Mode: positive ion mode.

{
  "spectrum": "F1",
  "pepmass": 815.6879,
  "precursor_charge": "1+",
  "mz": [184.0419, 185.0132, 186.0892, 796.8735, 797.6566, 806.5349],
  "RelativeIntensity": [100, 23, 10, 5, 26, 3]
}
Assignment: Tentative composition C47H94N2O6P+. What was isolated is the M+2 isotope of that ion. RT 23.1 min.

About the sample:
Organism: Homo sapiens
Preparation in this study: Modified Folch chloroform/methanol extraction of 25 µL plasma; reversed-phase CSH C18 LC with positive ESI on an LTQ Orbitrap Velos; Agilent 6560 IM-QTOF also used.
Study design: Plasma lipidomics of two patient cohorts sampled before and one hour after an intervention: exercise treadmill testing or a planned myocardial infarction. Each patient serves as their own control.
Sample: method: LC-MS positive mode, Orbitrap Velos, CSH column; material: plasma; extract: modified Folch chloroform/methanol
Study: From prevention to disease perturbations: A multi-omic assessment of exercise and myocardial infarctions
